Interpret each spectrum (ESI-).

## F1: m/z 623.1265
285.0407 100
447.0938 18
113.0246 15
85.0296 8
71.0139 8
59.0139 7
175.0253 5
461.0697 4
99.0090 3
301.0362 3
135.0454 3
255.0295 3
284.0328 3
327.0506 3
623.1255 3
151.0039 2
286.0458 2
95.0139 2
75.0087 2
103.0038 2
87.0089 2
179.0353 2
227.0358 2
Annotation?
Mass differences fit C6H8O6 to 447.0938. Main product ions: 447.0938 C21H19O11-, 285.0407 C15H9O6-, 113.0246 C5H5O3-, 85.0296 C4H5O2-, 71.0139 C3H3O2-, 59.0139 C2H3O2-. Tentatively Luteolin 7-glucuronide-3'-glucoside, O=C(O)C1OC(Oc2cc(O)c3c(=O)cc(-c4ccc(O)c(OC5OC(CO)C(O)C(O)C5O)c4)oc3c2)C(O)C(O)C1O or a related isomer (C27H28O17, [M-H]-). Likely class: Flavonoids. Collision energy 27.5.
Chance of each structure for C27H28O17 [M-H]-: Luteolin 4'-glucoside 7-galacturonide, O=C(O)C1OC(Oc2cc(O)c3c(=O)cc(-c4ccc(OC5OC(CO)C(O)C(O)C5O)c(O)c4)oc3c2)C(O)C(O)C1O (30%) | O=C(O)C1OC(Oc2cc(-c3cc(=O)c4c(O)cc(OC5OC(CO)C(O)C(O)C5O)cc4o3)ccc2O)C(O)C(O)C1O (14%) | Luteolin 7-glucuronide-3'-glucoside, O=C(O)C1OC(Oc2cc(O)c3c(=O)cc(-c4ccc(O)c(OC5OC(CO)C(O)C(O)C5O)c4)oc3c2)C(O)C(O)C1O (9%) | something else (47%)

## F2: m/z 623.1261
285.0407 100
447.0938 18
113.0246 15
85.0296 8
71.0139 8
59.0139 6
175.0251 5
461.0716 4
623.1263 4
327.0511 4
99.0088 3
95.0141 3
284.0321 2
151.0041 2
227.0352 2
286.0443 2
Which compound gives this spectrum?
Mass differences fit C6H8O6 to 447.0938. Peaks explained: 447.0938 C21H19O11-, 285.0407 C15H9O6-. Tentatively Luteolin 7-glucuronide-3'-glucoside, O=C(O)C1OC(Oc2cc(O)c3c(=O)cc(-c4ccc(O)c(OC5OC(CO)C(O)C(O)C5O)c4)oc3c2)C(O)C(O)C1O or a related isomer (C27H28O17, [M-H]-). Likely class: Flavonoids. Collision energy 27.5.
Chance of each structure for C27H28O17 [M-H]-: Luteolin 4'-glucoside 7-galacturonide, O=C(O)C1OC(Oc2cc(O)c3c(=O)cc(-c4ccc(OC5OC(CO)C(O)C(O)C5O)c(O)c4)oc3c2)C(O)C(O)C1O (30%) | O=C(O)C1OC(Oc2cc(-c3cc(=O)c4c(O)cc(OC5OC(CO)C(O)C(O)C5O)cc4o3)ccc2O)C(O)C(O)C1O (14%) | Luteolin 7-glucuronide-3'-glucoside, O=C(O)C1OC(Oc2cc(O)c3c(=O)cc(-c4ccc(O)c(OC5OC(CO)C(O)C(O)C5O)c4)oc3c2)C(O)C(O)C1O (9%) | something else (47%)

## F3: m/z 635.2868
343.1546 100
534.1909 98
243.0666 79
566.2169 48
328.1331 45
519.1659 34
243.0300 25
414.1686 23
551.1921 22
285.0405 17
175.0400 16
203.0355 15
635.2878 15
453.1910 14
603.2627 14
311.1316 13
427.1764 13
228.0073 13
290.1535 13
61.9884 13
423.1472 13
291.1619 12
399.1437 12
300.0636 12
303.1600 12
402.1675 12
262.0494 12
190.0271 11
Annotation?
Mass differences fit CH4O to 603.2627. Fragments: 519.1659 C29H27O9-, 343.1546 C20H23O5-, 243.0666 C14H11O4-. Best ion formula, uncertain: C36H43O10-. Collision energy 27.5.

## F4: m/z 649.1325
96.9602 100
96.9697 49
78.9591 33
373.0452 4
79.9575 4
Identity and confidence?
Reads as inorganic or metal-containing ion. Collision energy 27.5.

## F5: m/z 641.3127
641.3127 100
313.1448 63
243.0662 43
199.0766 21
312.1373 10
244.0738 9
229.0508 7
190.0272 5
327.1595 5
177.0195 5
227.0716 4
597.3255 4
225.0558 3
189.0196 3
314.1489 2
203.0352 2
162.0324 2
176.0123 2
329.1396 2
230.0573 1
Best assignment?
Ranked ion formulas (unconfirmed): C39H45O8-, score 0.63. The first would be C39H46O8 as [M-H]-. If C39H45O8-: main product ions: 327.1595 C20H23O4-, 313.1448 C19H21O4-, 243.0662 C14H11O4-, 229.0508 C13H9O4-, 199.0766 C13H11O2-, 177.0195 C9H5O4-. Collision energy 27.5.

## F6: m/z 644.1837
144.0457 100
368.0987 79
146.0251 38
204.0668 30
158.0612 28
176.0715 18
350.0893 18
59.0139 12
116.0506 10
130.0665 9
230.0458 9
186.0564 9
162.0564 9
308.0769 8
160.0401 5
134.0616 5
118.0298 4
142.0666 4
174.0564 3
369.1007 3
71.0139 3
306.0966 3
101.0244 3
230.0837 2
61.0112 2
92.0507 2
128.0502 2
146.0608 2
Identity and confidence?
Assigned ions: 368.0987 C16H18NO9-, 204.0668 C11H10NO3-, 144.0457 C9H6NO-. Best ion formula, uncertain: C27H34NO17-. Collision energy 27.5.

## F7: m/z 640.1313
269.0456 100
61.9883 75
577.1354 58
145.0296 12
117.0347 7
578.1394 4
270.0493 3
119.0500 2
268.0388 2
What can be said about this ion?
Ranked ion formulas (unconfirmed): C30H26NO15-, score 0.80. If C30H26NO15-: fragments: 269.0456 C15H9O5-, 145.0296 C9H5O2-, 117.0347 C8H5O-. Collision energy 27.5.

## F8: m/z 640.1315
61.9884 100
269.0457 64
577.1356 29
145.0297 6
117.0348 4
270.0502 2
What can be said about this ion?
Ranked ion formulas (unconfirmed): C30H26NO15-, score 0.81. If C30H26NO15-: fragments: 269.0457 C15H9O5-, 145.0297 C9H5O2-. Collision energy 27.5.

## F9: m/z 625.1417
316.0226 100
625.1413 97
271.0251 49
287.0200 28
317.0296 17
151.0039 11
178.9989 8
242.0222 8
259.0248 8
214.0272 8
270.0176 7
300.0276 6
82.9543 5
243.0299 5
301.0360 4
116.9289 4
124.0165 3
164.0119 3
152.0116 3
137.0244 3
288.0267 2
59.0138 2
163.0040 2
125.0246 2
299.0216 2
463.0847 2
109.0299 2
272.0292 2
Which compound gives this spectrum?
Tentatively myricetin 3-O-[beta-glucosyl-(1->2)-rhamnoside], CC1OC(Oc2c(-c3cc(O)c(O)c(O)c3)oc3cc(O)cc(O)c3c2=O)C(OC2OC(CO)C(O)C(O)C2O)C(O)C1O or a related isomer (C27H30O17, [M-H]-). Likely class: Flavonoids. Collision energy 27.5.
Chance of each structure for C27H30O17 [M-H]-: myricetin 3-O-[beta-glucosyl-(1->2)-rhamnoside], CC1OC(Oc2c(-c3cc(O)c(O)c(O)c3)oc3cc(O)cc(O)c3c2=O)C(OC2OC(CO)C(O)C(O)C2O)C(O)C1O (23%) | myricetin-3-rutinoside, CC1OC(OCC2OC(Oc3c(-c4cc(O)c(O)c(O)c4)oc4cc(O)cc(O)c4c3=O)C(O)C(O)C2O)C(O)C(O)C1O (13%) | CC1OC(Oc2c(-c3cc(O)c(O)c(O)c3)oc3cc(O)cc(O)c3c2=O)C(O)C(OC2OC(CO)C(O)C(O)C2O)C1O (5%) | something else (59%)

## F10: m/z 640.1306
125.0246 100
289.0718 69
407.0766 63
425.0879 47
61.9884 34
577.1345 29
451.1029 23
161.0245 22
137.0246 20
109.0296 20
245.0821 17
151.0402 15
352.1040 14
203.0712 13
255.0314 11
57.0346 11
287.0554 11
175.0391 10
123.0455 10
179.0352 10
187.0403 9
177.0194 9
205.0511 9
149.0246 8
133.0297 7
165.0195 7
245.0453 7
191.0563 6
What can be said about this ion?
Main product ions: 451.1029 C24H19O9-, 425.0879 C22H17O9-, 407.0766 C22H15O8-, 289.0718 C15H13O6-, 161.0245 C9H5O3-, 125.0246 C6H5O3-. Best ion formula, uncertain: C30H26NO15-. Collision energy 27.5.

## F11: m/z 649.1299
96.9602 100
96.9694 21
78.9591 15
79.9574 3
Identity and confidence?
Reads as inorganic or metal-containing ion. Collision energy 27.5.

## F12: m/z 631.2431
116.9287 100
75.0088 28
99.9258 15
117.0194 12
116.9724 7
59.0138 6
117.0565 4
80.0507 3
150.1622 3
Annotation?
Low-mass fragments fit 75.0088 C2H3O3-, 59.0138 C2H3O2-. Collision energy 27.5.

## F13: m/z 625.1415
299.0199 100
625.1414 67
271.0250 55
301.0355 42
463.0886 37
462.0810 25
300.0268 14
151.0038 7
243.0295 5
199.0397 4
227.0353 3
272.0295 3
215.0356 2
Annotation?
Mass differences fit C6H10O5 to 463.0886, C12H20O10 to 301.0355. Assigned ions: 463.0886 C21H19O12-, 301.0355 C15H9O7-, 243.0295 C13H7O5-. Tentatively q-Gal-glu, O=c1c(OC2OC(CO)C(O)C(O)C2O)c(-c2ccc(O)c(O)c2)oc2cc(OC3OC(CO)C(O)C(O)C3O)cc(O)c12 or a related isomer (C27H30O17, [M-H]-). Likely class: Flavonoids. Collision energy 27.5.
Chance of each structure for C27H30O17 [M-H]-: q-Gal-glu, O=c1c(OC2OC(CO)C(O)C(O)C2O)c(-c2ccc(O)c(O)c2)oc2cc(OC3OC(CO)C(O)C(O)C3O)cc(O)c12 (65%) | COC1OC(Oc2cc(O)c3c(=O)c(OC4OC(CO)C(O)C(O)C4O)c(-c4ccc(O)c(O)c4)oc3c2)C(O)C(O)C1O (4%) | something else (31%)

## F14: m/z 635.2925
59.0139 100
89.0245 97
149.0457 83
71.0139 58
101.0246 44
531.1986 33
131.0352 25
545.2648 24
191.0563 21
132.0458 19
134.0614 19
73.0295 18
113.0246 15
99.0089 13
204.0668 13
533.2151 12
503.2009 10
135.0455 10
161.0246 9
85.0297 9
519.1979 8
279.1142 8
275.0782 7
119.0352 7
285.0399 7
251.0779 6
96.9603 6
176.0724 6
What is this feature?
Low-mass fragments fit 113.0246 C5H5O3-, 101.0246 C4H5O3-, 99.0089 C4H3O3-, 89.0245 C3H5O3-, 85.0297 C4H5O2-, 73.0295 C3H5O2-, 71.0139 C3H3O2-, 59.0139 C2H3O2-. Collision energy 27.5.

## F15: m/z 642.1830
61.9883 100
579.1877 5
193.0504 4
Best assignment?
Ranked ion formulas (unconfirmed): C31H32NO14-, score 0.77. Collision energy 27.5.

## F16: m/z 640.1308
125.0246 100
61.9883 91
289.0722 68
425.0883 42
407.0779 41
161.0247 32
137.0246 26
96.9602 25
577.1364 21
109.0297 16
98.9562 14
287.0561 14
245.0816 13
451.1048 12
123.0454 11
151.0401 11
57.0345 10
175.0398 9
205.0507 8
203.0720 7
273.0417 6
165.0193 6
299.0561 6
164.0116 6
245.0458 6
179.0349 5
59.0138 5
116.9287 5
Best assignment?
Assigned ions: 425.0883 C22H17O9-, 407.0779 C22H15O8-, 289.0722 C15H13O6-, 161.0247 C9H5O3-, 137.0246 C7H5O3-, 125.0246 C6H5O3-. Best ion formula, uncertain: C30H26NO15-. Collision energy 27.5.

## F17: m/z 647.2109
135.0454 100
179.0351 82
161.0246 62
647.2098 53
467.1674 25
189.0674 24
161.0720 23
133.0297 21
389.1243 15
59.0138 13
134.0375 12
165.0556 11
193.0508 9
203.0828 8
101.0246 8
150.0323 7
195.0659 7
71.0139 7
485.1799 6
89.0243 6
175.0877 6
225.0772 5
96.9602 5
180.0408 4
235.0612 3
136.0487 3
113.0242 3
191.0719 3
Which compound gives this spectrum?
Low-mass fragments fit 101.0246 C4H5O3-, 89.0243 C3H5O3-, 71.0139 C3H3O2-, 59.0138 C2H3O2-. Ranked ion formulas (unconfirmed): C30H35N2O14-, score 0.09. Collision energy 27.5.

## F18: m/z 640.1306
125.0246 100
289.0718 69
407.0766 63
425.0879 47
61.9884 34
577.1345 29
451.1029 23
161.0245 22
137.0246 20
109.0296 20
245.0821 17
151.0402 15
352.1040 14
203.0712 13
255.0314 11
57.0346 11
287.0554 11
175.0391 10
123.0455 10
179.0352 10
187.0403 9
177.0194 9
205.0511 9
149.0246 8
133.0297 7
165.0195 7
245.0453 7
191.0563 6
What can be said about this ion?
Peaks explained: 425.0879 C22H17O9-, 407.0766 C22H15O8-, 289.0718 C15H13O6-, 125.0246 C6H5O3-. Best ion formula, uncertain: C30H26NO15-. Collision energy 27.5.

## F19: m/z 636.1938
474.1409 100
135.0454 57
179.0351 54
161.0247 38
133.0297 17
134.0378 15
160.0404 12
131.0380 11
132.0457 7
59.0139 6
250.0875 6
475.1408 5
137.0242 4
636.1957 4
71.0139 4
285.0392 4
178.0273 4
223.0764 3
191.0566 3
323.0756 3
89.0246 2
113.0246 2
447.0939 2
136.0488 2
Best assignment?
Mass differences fit C6H10O5 to 474.1409. Ranked ion formulas (unconfirmed): C29H34NO15-, score 0.90. The first would be C29H35NO15 as [M-H]-. If C29H34NO15-: main product ions: 474.1409 C23H24NO10-, 179.0351 C9H7O4-, 135.0454 C8H7O2-. Collision energy 27.5.

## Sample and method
Organism listed for the study: Clematis chinensis
Acquired on: Q Exactive
Study: Reference metabolome of Clematis chinensis, several tissues, redundant spectra removed
